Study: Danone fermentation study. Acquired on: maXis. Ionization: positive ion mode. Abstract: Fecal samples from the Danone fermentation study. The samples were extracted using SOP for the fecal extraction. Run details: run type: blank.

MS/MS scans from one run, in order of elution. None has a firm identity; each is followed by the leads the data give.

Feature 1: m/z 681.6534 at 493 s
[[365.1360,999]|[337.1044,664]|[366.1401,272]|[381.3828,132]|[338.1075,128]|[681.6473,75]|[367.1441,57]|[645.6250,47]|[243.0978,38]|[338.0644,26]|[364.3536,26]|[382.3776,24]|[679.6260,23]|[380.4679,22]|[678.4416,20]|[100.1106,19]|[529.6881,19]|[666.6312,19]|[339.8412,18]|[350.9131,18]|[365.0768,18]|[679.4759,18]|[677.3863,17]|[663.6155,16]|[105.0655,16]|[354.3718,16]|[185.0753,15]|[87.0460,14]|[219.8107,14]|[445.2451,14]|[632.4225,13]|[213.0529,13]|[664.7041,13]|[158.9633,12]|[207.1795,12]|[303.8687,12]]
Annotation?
Tentative composition C42H85N2O4+.

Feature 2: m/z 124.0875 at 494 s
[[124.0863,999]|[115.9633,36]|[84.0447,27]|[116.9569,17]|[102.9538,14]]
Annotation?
Tentative composition C6H10N3+.

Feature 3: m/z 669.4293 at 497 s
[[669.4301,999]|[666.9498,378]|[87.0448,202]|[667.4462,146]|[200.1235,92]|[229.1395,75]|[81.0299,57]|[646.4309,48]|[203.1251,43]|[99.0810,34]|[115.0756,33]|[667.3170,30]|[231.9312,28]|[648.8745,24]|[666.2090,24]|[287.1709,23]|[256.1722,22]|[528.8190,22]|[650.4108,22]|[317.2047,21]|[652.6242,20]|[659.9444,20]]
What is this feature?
Small ions: 115.0756 C6H11O2+, 99.0810 C6H11O+, 87.0448 C4H7O2+.

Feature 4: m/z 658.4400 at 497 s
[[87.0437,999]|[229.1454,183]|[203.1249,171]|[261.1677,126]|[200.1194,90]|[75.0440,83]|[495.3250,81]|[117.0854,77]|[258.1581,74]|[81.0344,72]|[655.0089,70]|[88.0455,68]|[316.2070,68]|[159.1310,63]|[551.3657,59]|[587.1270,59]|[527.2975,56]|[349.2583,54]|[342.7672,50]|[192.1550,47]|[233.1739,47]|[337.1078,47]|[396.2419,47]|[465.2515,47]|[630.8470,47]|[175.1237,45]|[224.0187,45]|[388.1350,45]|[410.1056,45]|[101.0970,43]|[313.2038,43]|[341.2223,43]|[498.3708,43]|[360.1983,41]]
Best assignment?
Small ions: 87.0437 C4H7O2+, 75.0440 C3H7O2+.

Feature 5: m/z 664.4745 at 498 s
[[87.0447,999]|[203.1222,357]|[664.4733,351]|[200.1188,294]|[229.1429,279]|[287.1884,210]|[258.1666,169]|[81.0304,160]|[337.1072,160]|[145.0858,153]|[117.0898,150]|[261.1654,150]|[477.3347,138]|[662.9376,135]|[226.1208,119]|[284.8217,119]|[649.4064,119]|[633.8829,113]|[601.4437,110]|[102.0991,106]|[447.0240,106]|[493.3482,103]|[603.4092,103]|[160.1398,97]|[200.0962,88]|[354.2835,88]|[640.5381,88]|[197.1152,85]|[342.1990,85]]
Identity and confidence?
Small ions: 145.0858 C7H13O3+, 87.0447 C4H7O2+.

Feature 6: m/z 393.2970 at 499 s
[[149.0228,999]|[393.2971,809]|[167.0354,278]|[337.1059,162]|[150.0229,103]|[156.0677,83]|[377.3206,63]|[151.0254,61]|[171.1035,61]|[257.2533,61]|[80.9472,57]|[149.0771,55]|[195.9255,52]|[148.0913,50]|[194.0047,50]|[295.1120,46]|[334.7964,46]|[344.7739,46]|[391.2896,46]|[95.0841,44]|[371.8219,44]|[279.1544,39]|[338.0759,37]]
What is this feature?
Tentative composition C22H42NaO4+. This scan alone may not settle the call.

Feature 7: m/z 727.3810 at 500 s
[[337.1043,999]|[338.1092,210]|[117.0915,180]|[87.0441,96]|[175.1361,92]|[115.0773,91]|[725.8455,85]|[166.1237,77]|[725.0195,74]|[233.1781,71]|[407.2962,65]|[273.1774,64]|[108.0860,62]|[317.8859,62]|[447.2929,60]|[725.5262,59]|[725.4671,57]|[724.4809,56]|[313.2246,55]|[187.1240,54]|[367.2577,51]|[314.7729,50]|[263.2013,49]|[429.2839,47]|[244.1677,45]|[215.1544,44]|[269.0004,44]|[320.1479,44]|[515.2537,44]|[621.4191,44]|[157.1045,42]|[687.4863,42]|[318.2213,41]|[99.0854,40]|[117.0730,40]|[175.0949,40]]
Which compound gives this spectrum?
Small ions: 117.0915 C6H13O2+, 87.0441 C4H7O2+.

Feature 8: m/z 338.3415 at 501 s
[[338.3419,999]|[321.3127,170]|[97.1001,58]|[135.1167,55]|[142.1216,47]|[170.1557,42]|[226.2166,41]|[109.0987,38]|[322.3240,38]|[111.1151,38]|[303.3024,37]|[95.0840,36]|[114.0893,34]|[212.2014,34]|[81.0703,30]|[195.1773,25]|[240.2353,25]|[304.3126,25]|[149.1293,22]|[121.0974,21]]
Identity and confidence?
Composition C22H44NO+; not identified further.

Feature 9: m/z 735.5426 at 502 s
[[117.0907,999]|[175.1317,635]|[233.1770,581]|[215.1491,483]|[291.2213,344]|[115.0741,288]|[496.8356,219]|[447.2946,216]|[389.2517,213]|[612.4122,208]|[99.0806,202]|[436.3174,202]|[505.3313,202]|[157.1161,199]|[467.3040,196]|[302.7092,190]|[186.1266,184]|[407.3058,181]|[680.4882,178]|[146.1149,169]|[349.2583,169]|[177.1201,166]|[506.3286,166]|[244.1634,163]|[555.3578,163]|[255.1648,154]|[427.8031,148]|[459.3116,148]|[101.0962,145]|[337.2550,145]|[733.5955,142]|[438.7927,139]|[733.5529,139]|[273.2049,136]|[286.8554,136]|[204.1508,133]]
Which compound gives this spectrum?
Small ions: 101.0962 C6H13O+, 99.0806 C6H11O+.

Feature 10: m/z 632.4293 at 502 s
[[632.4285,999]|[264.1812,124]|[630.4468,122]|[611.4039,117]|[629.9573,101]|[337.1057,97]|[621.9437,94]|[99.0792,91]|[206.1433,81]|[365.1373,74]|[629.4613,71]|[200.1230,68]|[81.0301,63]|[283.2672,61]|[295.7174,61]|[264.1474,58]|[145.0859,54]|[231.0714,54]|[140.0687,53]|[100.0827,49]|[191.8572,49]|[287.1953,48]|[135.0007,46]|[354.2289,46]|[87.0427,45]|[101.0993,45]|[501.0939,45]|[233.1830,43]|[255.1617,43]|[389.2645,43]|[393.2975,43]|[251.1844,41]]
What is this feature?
Tentative composition C33H63NO8P+.

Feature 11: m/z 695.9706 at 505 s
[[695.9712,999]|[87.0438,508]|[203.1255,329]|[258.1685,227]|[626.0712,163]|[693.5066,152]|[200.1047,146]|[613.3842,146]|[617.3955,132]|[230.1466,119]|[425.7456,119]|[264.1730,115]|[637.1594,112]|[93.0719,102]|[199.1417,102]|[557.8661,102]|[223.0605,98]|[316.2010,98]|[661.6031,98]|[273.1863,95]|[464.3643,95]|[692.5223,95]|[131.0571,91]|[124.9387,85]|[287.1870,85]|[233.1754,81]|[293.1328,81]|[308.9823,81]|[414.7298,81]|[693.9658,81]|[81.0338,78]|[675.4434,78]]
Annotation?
Small ions: 87.0438 C4H7O2+, 81.0338 C5H5O+.

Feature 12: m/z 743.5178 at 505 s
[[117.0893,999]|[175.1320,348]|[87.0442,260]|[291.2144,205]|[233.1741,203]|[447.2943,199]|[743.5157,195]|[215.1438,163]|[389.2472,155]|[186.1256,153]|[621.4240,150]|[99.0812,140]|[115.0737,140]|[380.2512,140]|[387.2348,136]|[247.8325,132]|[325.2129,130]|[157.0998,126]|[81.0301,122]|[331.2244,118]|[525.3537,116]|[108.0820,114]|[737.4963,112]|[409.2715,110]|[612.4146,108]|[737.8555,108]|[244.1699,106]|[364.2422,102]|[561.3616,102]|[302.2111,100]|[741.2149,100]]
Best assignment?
Small ions: 99.0812 C6H11O+, 87.0442 C4H7O2+.

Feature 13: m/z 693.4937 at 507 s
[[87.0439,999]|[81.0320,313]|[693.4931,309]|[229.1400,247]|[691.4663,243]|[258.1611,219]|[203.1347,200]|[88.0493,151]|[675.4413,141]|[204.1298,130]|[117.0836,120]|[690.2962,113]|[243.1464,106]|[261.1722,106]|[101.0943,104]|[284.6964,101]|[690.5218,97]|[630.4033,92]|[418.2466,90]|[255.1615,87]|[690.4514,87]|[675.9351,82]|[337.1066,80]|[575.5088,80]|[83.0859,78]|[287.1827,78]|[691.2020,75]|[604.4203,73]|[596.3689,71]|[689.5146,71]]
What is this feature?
Small ions: 87.0439 C4H7O2+, 83.0859 C6H11+.

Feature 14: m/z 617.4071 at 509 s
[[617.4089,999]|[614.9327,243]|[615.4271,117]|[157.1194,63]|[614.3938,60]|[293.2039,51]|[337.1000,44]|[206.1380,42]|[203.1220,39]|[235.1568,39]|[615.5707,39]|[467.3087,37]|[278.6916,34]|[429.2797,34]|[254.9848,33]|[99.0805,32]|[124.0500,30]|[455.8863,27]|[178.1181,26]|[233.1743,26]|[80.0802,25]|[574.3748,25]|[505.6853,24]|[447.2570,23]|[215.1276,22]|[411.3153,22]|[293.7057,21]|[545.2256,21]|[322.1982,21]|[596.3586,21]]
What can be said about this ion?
Small ions: 124.0500 C5H6N3O+, 99.0805 C6H11O+.

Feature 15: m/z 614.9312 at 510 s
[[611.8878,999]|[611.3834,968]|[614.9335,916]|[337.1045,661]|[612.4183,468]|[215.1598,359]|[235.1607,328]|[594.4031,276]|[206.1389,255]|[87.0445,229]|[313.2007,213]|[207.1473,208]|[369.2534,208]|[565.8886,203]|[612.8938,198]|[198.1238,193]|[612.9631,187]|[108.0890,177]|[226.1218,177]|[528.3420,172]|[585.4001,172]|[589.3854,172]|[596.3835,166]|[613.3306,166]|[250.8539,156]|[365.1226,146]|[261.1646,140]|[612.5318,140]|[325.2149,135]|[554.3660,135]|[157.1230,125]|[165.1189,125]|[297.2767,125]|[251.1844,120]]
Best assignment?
Small ions: 157.1230 C9H17O2+, 87.0445 C4H7O2+.

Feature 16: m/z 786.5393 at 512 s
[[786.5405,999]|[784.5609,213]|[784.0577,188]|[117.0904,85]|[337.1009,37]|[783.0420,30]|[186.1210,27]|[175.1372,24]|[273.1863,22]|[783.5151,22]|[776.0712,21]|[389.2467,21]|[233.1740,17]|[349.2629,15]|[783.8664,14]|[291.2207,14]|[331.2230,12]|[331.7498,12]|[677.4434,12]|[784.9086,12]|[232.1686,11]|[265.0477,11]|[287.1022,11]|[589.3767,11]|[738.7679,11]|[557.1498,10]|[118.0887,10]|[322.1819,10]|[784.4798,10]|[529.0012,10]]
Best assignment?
Tentative composition C46H77NO7P+. This scan alone may not settle the call.
